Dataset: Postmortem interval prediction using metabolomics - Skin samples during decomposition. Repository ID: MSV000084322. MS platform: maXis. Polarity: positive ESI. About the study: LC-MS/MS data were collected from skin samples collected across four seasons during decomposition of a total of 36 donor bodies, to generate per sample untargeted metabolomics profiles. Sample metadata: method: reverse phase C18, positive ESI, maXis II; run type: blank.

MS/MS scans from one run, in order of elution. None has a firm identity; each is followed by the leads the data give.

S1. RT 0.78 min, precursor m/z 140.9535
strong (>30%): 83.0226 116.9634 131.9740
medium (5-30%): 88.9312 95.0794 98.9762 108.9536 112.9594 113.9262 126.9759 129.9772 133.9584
Losses from the precursor: CO to 112.9594.

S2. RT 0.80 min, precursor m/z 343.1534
strong (>30%): 163.0773 [C10H11O2+ (*CC(C)OC(=O)c1ccccc1)]
medium (5-30%): 105.0339 [C7H5O+ benzoyl] 164.0454 164.0794 165.0758 [C6H13O5+]
weak (<5%): 106.0363 150.1304 163.8978 173.0623 184.1147 193.0473 263.0835 267.0312 271.8542 289.0277 319.9544 323.2614 329.1589
[M+H]+ of C20H22O5, probably Di(propylene glycol) dibenzoate, CC(COCC(C)OC(=O)c1ccccc1)OC(=O)c1ccccc1. A better scan would help confirm this. (p = 0.75).
Structure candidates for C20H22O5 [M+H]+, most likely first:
  Di(propylene glycol) dibenzoate, CC(COCC(C)OC(=O)c1ccccc1)OC(=O)c1ccccc1, p=0.75
  3-(3-benzoyloxypropoxy)propyl benzoate, O=C(OCCCOCCCOC(=O)c1ccccc1)c1ccccc1, p=0.06
  2-(2-benzoyloxypropoxy)propyl benzoate, CC(COC(=O)c1ccccc1)OCC(C)OC(=O)c1ccccc1, p=0.05
  something else, p=0.14

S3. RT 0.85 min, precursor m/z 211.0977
strong (>30%): 105.0338 [C7H5O+ benzoyl] 149.0229 [C8H5O3+ (C3H10O lost)] 149.0603 [C9H9O2+ (*CCOC(=O)c1ccccc1)] 211.0938
medium (5-30%): 85.1004 100.0510 106.0439 150.0699 175.1626
[M+H]+ of C11H14O4, probably 2-(2-Hydroxyethoxy)ethyl benzoate, O=C(OCCOCCO)c1ccccc1. Class: Benzene and substituted derivatives. (p = 0.71).
Structure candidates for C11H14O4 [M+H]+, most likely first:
  2-(2-Hydroxyethoxy)ethyl benzoate, O=C(OCCOCCO)c1ccccc1, p=0.71
  something else, p=0.29
